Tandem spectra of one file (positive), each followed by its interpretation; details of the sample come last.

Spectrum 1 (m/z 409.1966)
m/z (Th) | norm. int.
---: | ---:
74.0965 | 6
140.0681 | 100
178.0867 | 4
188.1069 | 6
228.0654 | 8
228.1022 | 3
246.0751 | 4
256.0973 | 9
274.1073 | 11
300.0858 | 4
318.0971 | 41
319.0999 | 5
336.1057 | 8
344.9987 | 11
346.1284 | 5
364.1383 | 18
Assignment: Precursor loses C2H7N to 364.1383. No confident formula. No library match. It comes off at 150 s.

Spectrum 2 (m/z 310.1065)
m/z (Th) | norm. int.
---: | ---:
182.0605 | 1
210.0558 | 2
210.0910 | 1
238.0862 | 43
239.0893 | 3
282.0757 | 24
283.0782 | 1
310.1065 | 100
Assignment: Tentative composition C18H16NO4+. It comes off at 155 s.
Assigned peaks: 310.1065 = C18H16NO4+ (precursor) | 282.0757 = C16H12NO4+ loss of C2H4 | 238.0862 = C15H12NO2+ loss of C3H4O2 | 210.0558 = C13H8NO2+

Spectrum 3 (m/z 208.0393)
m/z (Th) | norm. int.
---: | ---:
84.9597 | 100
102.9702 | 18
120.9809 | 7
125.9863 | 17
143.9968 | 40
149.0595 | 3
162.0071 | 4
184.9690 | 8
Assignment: Reads as calcium adduct ion (CaC7H10N3O2+). It comes off at 138 s.

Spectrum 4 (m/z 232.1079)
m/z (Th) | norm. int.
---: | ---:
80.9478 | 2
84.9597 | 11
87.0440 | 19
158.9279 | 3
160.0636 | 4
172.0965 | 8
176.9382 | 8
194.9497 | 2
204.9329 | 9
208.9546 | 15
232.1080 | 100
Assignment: Likely inorganic or metal-containing ion. It comes off at 143 s.

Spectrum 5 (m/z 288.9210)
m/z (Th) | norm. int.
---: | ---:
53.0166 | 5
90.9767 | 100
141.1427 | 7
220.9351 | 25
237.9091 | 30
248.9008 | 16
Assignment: Likely inorganic or metal-containing ion. It comes off at 149 s.

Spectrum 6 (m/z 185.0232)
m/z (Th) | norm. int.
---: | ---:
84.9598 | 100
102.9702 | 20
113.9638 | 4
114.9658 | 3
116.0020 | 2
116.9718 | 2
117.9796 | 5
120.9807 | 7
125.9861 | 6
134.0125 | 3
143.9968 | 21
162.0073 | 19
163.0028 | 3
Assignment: Reads as calcium adduct ion (CaC5H9N2O3+). It comes off at 153 s.

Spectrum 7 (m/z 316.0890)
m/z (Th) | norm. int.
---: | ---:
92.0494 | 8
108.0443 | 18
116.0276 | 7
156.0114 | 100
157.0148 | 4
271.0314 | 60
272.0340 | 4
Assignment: Precursor loses C2H7N to 271.0314. No confident formula. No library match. It comes off at 152 s.

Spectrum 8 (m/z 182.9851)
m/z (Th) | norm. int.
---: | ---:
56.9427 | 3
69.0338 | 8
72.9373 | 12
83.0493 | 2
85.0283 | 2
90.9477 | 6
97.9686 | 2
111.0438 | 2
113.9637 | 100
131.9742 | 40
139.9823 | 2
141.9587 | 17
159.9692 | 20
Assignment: Likely inorganic or metal-containing ion. It comes off at 139 s.

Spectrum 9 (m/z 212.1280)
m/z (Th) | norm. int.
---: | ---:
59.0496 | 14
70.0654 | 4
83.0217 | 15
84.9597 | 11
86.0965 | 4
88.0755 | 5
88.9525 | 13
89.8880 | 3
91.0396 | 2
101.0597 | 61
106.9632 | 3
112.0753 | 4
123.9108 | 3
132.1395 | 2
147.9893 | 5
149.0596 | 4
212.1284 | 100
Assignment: Tentative composition C11H18NO3+. It comes off at 155 s.
Assigned peaks: 212.1284 = C11H18NO3+ (precursor) | 149.0596 = C9H9O2+ loss of C2H9NO | 112.0753 = C6H10NO+ | 101.0597 = C5H9O2+ | 88.0755 = C4H10NO+ | 86.0965 = C5H12N+ | 70.0654 = C4H8N+ | 59.0496 = C3H7O+

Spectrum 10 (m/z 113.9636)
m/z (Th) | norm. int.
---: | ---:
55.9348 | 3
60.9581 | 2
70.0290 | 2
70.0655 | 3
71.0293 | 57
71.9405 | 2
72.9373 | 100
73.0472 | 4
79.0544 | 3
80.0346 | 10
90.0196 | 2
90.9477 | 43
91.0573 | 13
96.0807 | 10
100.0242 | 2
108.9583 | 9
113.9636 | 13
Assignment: Reads as iron adduct ion (FeC2H4NO+). It comes off at 146 s.

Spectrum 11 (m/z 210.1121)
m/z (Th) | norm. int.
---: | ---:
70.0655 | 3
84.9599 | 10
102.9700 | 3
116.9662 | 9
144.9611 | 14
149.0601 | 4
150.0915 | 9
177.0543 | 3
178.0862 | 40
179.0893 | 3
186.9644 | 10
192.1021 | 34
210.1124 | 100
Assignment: Likely formula C11H15NO3 ([M+H]+, ion C11H16NO3+). It comes off at 150 s.
Assigned peaks: 210.1124 = C11H16NO3+ (precursor) | 192.1021 = C11H14NO2+ loss of H2O | 178.0862 = C10H12NO2+ loss of CH4O | 150.0915 = C9H12NO+ loss of C2H4O2 | 149.0601 = C9H9O2+ loss of C2H7NO | 70.0655 = C4H8N+
Ranked candidates for C11H15NO3 [M+H]+: 5,8-dimethoxy-1,2,3,4-tetrahydroisoquinolin-4-ol, COc1ccc(OC)c2c1CNCC2O: 5% | COC(=O)C1=CNCC2C(CO)=CCC12: 4% | COC(=O)C1=CNCC2C(CO)C=CC12: 4% | something else: 87%

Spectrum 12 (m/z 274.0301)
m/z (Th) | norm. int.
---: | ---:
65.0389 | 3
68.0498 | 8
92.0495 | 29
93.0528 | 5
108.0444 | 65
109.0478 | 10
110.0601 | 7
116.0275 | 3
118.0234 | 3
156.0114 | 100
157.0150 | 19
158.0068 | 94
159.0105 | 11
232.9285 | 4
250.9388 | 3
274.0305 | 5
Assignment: No confident formula. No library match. It comes off at 153 s.

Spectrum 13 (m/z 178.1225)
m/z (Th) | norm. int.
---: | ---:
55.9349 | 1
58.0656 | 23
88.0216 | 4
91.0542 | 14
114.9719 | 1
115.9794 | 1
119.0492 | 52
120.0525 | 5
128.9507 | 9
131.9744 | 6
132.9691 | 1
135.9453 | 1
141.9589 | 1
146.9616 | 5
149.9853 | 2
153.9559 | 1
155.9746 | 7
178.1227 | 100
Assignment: Likely formula C11H15NO ([M+H]+, ion C11H16NO+). A better scan would help confirm this. It comes off at 147 s.
Assigned peaks: 178.1227 = C11H16NO+ (precursor) | 119.0492 = C8H7O+ loss of C3H9N | 91.0542 = C7H7+ loss of C4H9NO | 58.0656 = C3H8N+

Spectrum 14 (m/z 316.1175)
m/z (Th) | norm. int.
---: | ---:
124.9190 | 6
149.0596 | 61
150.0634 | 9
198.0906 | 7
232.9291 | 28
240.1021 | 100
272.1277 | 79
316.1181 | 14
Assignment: Likely formula C17H17NO5 ([M+H]+, ion C17H18NO5+). A better scan would help confirm this. It comes off at 141 s.
Assigned peaks: 316.1181 = C17H18NO5+ (precursor) | 272.1277 = C16H18NO3+ loss of CO2 | 240.1021 = C15H14NO2+ loss of C2H4O3 | 198.0906 = C13H12NO+ | 149.0596 = C9H9O2+

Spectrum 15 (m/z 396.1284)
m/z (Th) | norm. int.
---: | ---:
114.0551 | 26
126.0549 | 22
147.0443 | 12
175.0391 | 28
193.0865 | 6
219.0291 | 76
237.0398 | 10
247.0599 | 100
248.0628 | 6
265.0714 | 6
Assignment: Formula candidates: C18H22NO9+ (score 0.62, explains 95%). If C18H22NO9+: peaks explained: 265.0714 C13H13O6+, 247.0599 C13H11O5+, 237.0398 C11H9O6+, 219.0291 C11H7O5+, 193.0865 C11H13O3+, 175.0391 C10H7O3+, 147.0443 C9H7O2+. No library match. It comes off at 142 s.

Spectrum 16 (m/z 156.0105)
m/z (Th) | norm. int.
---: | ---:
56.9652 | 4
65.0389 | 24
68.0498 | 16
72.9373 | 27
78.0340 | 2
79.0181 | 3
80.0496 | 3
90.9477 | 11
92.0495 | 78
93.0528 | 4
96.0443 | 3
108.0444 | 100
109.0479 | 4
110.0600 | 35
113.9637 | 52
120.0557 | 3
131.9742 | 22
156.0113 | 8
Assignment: Likely formula C6H5NO2S ([M+H]+, ion C6H6NO2S+). It comes off at 151 s.
Assigned peaks: 156.0113 = C6H6NO2S+ (precursor) | 113.9637 = C3NO2S+ loss of C3H6 | 108.0444 = C6H6NO+ loss of OS | 92.0495 = C6H6N+ loss of O2S | 68.0498 = C4H6N+ loss of C2O2S | 65.0389 = C5H5+ loss of CHNO2S

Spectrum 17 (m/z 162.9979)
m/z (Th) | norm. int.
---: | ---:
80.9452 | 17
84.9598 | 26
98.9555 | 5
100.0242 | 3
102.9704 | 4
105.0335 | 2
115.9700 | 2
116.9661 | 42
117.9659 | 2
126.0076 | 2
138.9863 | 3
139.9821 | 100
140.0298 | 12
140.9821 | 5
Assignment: Likely inorganic or metal-containing ion. It comes off at 154 s.

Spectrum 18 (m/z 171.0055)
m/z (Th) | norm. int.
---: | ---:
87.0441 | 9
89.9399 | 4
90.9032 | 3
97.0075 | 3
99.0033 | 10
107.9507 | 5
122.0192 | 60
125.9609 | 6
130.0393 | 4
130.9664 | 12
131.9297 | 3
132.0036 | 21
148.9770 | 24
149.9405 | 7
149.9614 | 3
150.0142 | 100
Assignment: Tentative composition C8H4NaO3+. Another ion of the same compound would help confirm this. Much of the strong signal is not assigned to this ion. It comes off at 148 s.

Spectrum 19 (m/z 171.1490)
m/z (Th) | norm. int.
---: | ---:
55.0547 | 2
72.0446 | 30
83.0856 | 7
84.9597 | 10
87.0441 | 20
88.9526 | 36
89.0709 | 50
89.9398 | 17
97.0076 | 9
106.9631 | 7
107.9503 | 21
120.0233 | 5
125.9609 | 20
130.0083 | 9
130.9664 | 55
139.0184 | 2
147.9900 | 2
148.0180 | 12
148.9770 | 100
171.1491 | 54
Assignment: Tentative composition C9H19N2O+. Much of the strong signal is not assigned to this ion. It comes off at 143 s.

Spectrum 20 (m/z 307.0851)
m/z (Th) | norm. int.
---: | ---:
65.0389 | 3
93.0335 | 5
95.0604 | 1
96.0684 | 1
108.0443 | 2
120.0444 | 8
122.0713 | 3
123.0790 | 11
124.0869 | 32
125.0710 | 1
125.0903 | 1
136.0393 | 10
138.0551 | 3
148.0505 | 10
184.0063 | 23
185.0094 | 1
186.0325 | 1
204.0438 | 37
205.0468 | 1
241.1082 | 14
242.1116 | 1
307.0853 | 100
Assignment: Likely Cc1cc(C)nc(NS(=O)(=O)c2ccc(NC=O)cc2)n1 (C13H14N4O3S, [M+H]+). Class: Benzene and substituted derivatives. It comes off at 148 s.
Assigned peaks: 307.0853 = C13H15N4O3S+ (precursor) | 241.1082 = C13H13N4O+ loss of H2O2S | 204.0438 = C6H10N3O3S+ | 184.0063 = C7H6NO3S+ | 148.0505 = C7H6N3O+ | 138.0551 = C7H8NO2+ | 136.0393 = C7H6NO2+ | 124.0869 = C6H10N3+ | 122.0713 = C6H8N3+ | 120.0444 = C7H6NO+ | 108.0443 = C6H6NO+ | 93.0335 = C6H5O+ | 65.0389 = C5H5+
Ranked candidates for C13H14N4O3S [M+H]+: Cc1cc(C)nc(NS(=O)(=O)c2ccc(NC=O)cc2)n1: 73% | something else: 27%

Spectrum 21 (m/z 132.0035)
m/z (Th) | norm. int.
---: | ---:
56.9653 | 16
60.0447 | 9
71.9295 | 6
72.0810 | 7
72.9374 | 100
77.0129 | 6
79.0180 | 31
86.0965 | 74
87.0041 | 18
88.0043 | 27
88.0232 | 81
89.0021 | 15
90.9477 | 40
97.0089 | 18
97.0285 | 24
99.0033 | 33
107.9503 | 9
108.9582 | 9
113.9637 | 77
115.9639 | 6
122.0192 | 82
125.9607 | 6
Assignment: No confident formula. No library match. It comes off at 139 s.

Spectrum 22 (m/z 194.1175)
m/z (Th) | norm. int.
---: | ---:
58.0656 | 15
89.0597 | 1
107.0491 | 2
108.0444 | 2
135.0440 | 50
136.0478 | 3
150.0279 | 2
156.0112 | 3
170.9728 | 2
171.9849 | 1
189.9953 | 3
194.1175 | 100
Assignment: [M]+ of C11H16NO2; best candidate, uncertain: (4-carboxyphenyl)methyl-trimethylazanium, C[N+](C)(C)Cc1ccc(C(=O)O)cc1. It comes off at 153 s.
Assigned peaks: 194.1175 = C11H16NO2+ (precursor) | 135.0440 = C8H7O2+ loss of C3H9N | 107.0491 = C7H7O+ loss of C4H9NO | 58.0656 = C3H8N+
Ranked candidates for C11H16NO2 [M]+: (4-carboxyphenyl)methyl-trimethylazanium, C[N+](C)(C)Cc1ccc(C(=O)O)cc1: 56% | (3-carboxyphenyl)methyl-trimethylazanium, C[N+](C)(C)Cc1cccc(C(=O)O)c1: 6% | something else: 38%

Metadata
Mass spectrometer: Q Exactive
Preparation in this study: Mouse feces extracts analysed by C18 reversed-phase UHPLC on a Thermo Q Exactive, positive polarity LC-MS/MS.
Run type: standard
Dataset: SEED - Fpr1
